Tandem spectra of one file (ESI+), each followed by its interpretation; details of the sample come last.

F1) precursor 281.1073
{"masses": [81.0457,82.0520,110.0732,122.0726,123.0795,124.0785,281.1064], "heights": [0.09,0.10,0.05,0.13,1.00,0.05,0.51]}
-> Tentatively Cc1ncc(Cn2c(C)c(CCO)sc2=O)c(N)n1 (C12H16N4O2S, [M+H]+). Retention 1.3 min.
Chance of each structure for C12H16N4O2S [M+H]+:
Cc1ncc(Cn2c(C)c(CCO)sc2=O)c(N)n1, p=0.66
none of these, p=0.34

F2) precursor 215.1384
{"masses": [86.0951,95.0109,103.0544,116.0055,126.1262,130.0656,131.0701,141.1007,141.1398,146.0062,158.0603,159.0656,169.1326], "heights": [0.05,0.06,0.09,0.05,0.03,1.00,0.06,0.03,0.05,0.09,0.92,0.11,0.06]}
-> Ion formula probably C10H19N2O3+. This spectrum alone may not be enough to confirm it. Some main peaks are unassigned, so the spectrum may be mixed. Retention 1.6 min.

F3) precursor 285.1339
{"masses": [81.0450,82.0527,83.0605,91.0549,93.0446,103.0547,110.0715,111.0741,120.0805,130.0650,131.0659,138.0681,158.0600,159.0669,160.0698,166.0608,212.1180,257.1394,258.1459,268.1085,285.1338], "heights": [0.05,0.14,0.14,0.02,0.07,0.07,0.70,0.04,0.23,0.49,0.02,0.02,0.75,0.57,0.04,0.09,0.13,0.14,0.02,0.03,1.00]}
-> [M+H]+ of C15H16N4O2; a weak lead is CYCLO(-HIS-PHE), O=C1NC(Cc2cnc[nH]2)C(=O)NC1Cc1ccccc1 or something close to it. Retention 2.0 min.
Chance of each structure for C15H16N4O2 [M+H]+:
CYCLO(-HIS-PHE), O=C1NC(Cc2cnc[nH]2)C(=O)NC1Cc1ccccc1, p=0.57
none of these, p=0.43

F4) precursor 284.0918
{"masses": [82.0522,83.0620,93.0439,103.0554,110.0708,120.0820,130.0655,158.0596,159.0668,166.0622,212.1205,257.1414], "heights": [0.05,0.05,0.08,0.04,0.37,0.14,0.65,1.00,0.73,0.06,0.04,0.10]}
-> Likely formula C16H13NO4 ([M+H]+, ion C16H14NO4+). Retention 2.0 min.

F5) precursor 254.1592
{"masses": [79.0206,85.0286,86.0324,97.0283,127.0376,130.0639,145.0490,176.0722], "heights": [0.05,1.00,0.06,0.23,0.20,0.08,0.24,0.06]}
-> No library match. Tentative formulas, best first: C10H24NO6+ (43% of fragment height). Retention 2.6 min.

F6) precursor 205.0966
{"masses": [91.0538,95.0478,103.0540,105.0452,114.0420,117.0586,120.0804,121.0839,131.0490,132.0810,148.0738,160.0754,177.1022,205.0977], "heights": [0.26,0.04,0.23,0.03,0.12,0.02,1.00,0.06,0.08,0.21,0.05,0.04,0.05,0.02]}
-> [M+H]+ of C11H12N2O2; a weak lead is O=C1CNC(=O)C(Cc2ccccc2)N1 or something close to it. Class: Carboxylic acids and derivatives. Retention 2.9 min.
Chance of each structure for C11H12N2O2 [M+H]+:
O=C1CNC(=O)C(Cc2ccccc2)N1, p=0.57
none of these, p=0.43

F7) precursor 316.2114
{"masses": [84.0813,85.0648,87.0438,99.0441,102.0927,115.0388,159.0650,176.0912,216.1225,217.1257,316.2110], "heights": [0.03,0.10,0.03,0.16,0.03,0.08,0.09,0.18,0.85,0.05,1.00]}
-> Tentatively COC(=O)CCC(=O)OCCN1C(C)(C)CC(O)CC1(C)C (C16H29NO5, [M+H]+). Retention 3.0 min.
Chance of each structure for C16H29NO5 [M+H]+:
COC(=O)CCC(=O)OCCN1C(C)(C)CC(O)CC1(C)C, p=0.64
C=C(CC(=O)OC)OOCCN1C(C)(C)CC(O)CC1(C)C, p=0.06
COC(=O)CCC(=O)OCCN1C(C)(C)CCC(O)C1(C)C, p=0.03
none of these, p=0.27

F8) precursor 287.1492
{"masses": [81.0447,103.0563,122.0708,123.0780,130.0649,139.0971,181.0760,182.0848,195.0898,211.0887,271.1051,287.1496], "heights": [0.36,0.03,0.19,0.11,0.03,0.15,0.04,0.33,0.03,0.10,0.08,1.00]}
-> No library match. No formula scored well. Small ions: 139.0971 C6H11N4+, 130.0649 C9H8N+, 122.0708 C6H8N3+, 81.0447 C4H5N2+. Retention 3.2 min.

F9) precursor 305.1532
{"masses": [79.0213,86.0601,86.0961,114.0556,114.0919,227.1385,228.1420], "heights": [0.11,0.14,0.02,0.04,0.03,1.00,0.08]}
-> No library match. Tentative formulas, best first: C13H25N2O4S+ (83% of fragment height). Small ions: 86.0601 C4H8NO+. Retention 3.3 min.

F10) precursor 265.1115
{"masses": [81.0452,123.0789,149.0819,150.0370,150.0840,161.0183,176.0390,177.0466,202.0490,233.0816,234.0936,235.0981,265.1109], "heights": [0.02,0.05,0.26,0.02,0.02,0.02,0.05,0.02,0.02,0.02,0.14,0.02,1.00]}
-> Ion formula probably C12H17N4OS+. Retention 3.3 min.

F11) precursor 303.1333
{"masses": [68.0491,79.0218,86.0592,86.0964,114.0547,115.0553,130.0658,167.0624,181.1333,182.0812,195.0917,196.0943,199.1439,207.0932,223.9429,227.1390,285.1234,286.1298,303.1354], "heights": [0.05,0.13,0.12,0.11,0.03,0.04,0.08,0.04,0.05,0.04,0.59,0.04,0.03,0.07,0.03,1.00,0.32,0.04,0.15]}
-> Likely formula C16H18N2O4 ([M+H]+, ion C16H19N2O4+). Retention 3.5 min.
Chance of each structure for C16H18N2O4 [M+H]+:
Aspergillspin B, OCC(O)C(O)CC(O)c1nccc2c1[nH]c1ccccc12, p=0.49
none of these, p=0.51

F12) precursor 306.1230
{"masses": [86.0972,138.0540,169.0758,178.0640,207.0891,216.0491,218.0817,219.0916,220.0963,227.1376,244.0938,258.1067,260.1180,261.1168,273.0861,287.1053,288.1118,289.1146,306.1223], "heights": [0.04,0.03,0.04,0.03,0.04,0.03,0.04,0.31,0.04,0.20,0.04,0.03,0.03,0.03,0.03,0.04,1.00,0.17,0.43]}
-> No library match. Tentative formulas, best first: C18H16N3O2+ (49% of fragment height). If right, neutral C18H15N3O2, [M+H]+. Mass differences fit H2O to 288.1118. Retention 3.5 min.

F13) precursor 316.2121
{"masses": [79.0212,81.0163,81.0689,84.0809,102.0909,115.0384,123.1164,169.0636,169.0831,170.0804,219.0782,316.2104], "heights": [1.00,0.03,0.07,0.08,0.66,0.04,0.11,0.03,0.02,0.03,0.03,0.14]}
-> Ion formula probably C16H30NO5+. A better scan would help confirm this. Some main peaks are unassigned, so the spectrum may be mixed. Retention 3.6 min.

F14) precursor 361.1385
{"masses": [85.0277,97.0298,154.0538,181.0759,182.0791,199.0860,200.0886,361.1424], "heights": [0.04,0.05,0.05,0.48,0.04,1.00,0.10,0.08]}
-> Likely 1-Hydroxymethyl-beta-carboline glucoside, OCC1OC(OCc2nccc3c2[nH]c2ccccc23)C(O)C(O)C1O or a close isomer (C18H20N2O6, [M+H]+). Retention 3.6 min.
Chance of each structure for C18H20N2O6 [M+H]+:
1-Hydroxymethyl-beta-carboline glucoside, OCC1OC(OCc2nccc3c2[nH]c2ccccc23)C(O)C(O)C1O, p=0.73
none of these, p=0.27

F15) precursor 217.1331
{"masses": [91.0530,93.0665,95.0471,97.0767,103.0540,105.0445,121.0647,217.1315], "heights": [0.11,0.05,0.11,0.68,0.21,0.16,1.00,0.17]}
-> Likely formula C13H16N2O ([M+H]+, ion C13H17N2O+). Retention 3.6 min.

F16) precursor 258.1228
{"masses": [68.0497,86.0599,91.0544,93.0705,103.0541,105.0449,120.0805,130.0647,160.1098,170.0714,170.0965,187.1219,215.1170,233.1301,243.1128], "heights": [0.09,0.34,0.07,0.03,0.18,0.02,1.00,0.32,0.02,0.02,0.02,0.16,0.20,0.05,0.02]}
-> Assigned ions: 215.1170 C13H15N2O+, 130.0647 C9H8N+, 120.0805 C8H10N+, 86.0599 C4H8NO+. Ion formula probably C14H16N3O2+. Retention 3.7 min.

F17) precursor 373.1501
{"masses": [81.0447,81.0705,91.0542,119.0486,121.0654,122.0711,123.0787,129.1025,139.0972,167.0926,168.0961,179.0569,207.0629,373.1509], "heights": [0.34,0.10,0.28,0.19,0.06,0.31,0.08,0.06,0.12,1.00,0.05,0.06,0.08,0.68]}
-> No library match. Tentative formulas, best first: C18H21N4O5+ (85% of fragment height). If right, neutral C18H20N4O5, [M+H]+. Small ions: 139.0972 C6H11N4+, 129.1025 C6H13N2O+, 122.0711 C6H8N3+, 91.0542 C7H7+, 81.0447 C4H5N2+. Retention 3.9 min.

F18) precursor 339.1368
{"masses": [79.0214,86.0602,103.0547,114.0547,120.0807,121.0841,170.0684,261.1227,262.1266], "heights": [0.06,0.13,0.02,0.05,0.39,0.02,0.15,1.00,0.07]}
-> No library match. Tentative formulas, best first: C16H23N2O4S+ (82% of fragment height). Small ions: 120.0807 C8H10N+, 114.0547 C5H8NO2+, 86.0602 C4H8NO+. Retention 3.9 min.

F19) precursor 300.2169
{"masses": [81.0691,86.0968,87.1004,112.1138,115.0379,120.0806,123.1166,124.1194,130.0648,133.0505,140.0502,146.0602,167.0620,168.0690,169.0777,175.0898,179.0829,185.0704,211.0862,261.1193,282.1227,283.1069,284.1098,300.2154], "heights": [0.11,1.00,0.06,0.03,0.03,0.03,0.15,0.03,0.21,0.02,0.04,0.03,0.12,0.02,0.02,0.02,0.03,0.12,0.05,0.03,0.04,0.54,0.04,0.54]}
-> Ion formula probably C16H30NO4+. A better scan would help confirm this. Retention 3.9 min.
Chance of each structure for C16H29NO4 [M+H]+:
CCN1C(C)(C)CC(OC(=O)CCC(=O)OC)CC1(C)C, p=0.25
CCN1C(C)(C)CC(OC(=O)CCCC(=O)O)CC1(C)C (in silico), p=0.08
none of these, p=0.67

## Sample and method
Acquired on: ESI-qQTOF Impact II
Preparation in this study: Ethyl acetate extraction of 7-day cultures in A1 medium, resuspended in DMSO; BEH C18 UPLC, Bruker Impact II qTOF, positive mode, data-dependent MS/MS.
Study design: Streptomyces sp. BRA-346 was grown in A1 medium with chemical elicitors (ampicillin, sodium butyrate, procaine) or without, to test effects on secondary metabolism, especially epoxyketone peptides. Ethyl acetate extracts were profiled by UPLC-MS/MS with blank medium and DMSO controls.
Run type: medium control
Medium: A1 medium
Extract: ethyl acetate crude extract
Method: positive mode UPLC-MS/MS
Data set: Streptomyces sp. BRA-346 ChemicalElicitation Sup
